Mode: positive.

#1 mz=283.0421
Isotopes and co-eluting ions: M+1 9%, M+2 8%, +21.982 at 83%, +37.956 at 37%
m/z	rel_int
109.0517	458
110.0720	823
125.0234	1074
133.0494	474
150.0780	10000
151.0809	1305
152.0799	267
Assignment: Candidate ion formulas, none certain: C8H15N2O5S2+ 0.15. It comes off at 48 s. CE 15.

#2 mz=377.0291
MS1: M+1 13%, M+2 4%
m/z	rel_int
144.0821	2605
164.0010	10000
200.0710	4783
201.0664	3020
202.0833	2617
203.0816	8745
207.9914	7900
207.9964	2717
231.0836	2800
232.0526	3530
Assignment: Low-mass fragments fit 144.0821 C10H10N+. It comes off at 107 s. CE 15.

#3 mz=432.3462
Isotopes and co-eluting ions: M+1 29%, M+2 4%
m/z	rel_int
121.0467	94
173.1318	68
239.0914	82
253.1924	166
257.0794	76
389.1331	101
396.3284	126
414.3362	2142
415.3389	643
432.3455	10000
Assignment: Tentative composition C27H46NO3+. It comes off at 193 s. CE 15.
Peak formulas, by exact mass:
432.3455 = C27H46NO3+ (precursor)
414.3362 = C27H44NO2+ (H2O lost)
396.3284 = C27H42NO+ (2 H2O lost)

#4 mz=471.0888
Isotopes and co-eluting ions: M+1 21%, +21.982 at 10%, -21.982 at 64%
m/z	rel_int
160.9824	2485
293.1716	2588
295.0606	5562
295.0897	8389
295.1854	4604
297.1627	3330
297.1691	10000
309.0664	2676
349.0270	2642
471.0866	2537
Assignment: Tentative composition C21H20NaO11+. A better scan would help confirm this. Much of the strong signal is not assigned to this ion. It comes off at 221 s. CE 15.

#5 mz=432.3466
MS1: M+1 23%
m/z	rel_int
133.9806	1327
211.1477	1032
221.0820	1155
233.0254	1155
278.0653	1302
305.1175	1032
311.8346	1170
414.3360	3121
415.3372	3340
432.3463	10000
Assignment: Tentative composition C27H46NO3+. It comes off at 243 s. CE 15.

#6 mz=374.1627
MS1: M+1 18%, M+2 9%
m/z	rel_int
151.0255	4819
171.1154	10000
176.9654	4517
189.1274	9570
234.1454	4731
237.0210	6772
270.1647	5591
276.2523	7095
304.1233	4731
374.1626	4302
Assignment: Unknown. It comes off at 273 s. CE 15.

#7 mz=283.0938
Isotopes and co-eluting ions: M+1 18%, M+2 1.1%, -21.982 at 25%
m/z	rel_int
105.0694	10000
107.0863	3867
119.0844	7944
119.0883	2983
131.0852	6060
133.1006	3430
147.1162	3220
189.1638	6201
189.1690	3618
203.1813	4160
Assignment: Low-mass fragments fit 107.0863 C8H11+. It comes off at 428 s. CE 15.

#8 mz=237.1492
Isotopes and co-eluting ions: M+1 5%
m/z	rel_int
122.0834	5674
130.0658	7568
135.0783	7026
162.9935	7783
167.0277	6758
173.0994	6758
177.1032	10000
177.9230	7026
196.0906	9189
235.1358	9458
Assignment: Tentative composition C14H21O3+. A better scan would help confirm this. Much of the strong signal is not assigned to this ion. It comes off at 499 s. CE 15.

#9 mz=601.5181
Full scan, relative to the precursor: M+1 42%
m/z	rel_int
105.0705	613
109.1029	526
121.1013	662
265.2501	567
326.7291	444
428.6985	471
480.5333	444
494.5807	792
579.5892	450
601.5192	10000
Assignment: Tentative composition C39H69O4+. It comes off at 544 s. CE 15.

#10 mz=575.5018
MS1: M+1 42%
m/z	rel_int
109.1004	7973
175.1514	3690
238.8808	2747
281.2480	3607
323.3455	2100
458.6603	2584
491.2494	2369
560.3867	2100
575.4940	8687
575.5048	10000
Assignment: Unknown. It comes off at 561 s. CE 15.

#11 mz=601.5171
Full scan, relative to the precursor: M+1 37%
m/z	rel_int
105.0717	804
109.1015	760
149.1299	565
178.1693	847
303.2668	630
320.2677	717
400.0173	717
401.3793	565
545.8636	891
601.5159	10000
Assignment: Tentative composition C39H69O4+. It comes off at 619 s. CE 15.

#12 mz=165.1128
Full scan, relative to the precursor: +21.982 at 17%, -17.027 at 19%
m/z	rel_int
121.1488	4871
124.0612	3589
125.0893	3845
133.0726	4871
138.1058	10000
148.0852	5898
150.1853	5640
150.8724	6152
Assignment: Tentative composition C8H13N4+. Much of the strong signal is not assigned to this ion. It comes off at 622 s. CE 15.

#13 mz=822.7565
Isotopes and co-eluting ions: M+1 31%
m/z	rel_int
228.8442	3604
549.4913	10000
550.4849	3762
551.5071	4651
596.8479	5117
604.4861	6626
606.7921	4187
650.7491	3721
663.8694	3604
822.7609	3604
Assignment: Tentative composition C51H100NO6+. Much of the strong signal is not assigned to this ion. It comes off at 631 s. CE 15.

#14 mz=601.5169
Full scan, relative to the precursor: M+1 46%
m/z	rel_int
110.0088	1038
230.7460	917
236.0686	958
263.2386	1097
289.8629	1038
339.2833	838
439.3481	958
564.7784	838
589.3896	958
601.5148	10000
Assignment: Tentative composition C39H69O4+. It comes off at 658 s. CE 15.

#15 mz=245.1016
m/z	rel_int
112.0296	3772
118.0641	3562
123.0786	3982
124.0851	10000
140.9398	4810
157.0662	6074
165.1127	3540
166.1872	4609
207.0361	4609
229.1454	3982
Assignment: Tentative composition C12H13N4O2+. Possibly formed in the source. Much of the strong signal is not assigned to this ion. It comes off at 666 s. CE 15.

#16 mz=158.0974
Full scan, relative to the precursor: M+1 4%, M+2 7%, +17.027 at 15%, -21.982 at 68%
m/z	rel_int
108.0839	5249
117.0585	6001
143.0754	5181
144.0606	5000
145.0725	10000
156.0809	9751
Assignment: Tentative composition C11H12N+. A better scan would help confirm this. It comes off at 680 s. CE 15.

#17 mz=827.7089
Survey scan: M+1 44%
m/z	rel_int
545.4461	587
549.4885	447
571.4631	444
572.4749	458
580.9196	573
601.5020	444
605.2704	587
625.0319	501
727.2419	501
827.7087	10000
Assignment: Tentative composition C53H95O6+. A better scan would help confirm this. It comes off at 732 s. CE 15.

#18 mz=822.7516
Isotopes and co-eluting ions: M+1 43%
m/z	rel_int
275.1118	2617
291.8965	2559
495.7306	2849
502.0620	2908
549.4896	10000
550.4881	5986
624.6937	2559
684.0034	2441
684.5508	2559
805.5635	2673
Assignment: Tentative composition C51H100NO6+. Much of the strong signal is not assigned to this ion. It comes off at 750 s. CE 15.

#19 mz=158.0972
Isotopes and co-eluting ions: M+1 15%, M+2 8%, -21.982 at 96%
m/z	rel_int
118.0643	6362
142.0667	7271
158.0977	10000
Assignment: Ion formula C11H12N+; adduct and structure open. A better scan would help confirm this. It comes off at 754 s. CE 15.

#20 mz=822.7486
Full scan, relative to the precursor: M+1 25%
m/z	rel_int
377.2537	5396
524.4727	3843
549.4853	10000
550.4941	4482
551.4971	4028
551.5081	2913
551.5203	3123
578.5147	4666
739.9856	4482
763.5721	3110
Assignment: Tentative composition C51H100NO6+. It comes off at 773 s. CE 15.

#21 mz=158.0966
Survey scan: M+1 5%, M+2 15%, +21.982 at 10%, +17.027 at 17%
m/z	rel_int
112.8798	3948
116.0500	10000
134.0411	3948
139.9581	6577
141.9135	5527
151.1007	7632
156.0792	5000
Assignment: Tentative composition C11H12N+. A better scan would help confirm this. Much of the strong signal is not assigned to this ion. It comes off at 778 s. CE 15.

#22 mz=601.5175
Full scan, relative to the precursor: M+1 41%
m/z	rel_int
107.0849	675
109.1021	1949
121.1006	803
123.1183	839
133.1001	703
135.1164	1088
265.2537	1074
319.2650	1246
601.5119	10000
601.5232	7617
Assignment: Tentative composition C39H69O4+. It comes off at 799 s. CE 15.
Peak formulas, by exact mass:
601.5232 = C39H69O4+ (precursor)
319.2650 = C21H35O2+
265.2537 = C18H33O+
135.1164 = C10H15+
133.1001 = C10H13+
123.1183 = C9H15+
121.1006 = C9H13+
109.1021 = C8H13+
107.0849 = C8H11+

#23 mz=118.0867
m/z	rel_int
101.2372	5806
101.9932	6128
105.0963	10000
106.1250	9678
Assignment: Tentative composition C5H12NO2+. Much of the strong signal is not assigned to this ion. The spectrum may be mixed. It comes off at 889 s. CE 15.

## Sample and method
MS platform: Waters SYNAPT G2-S
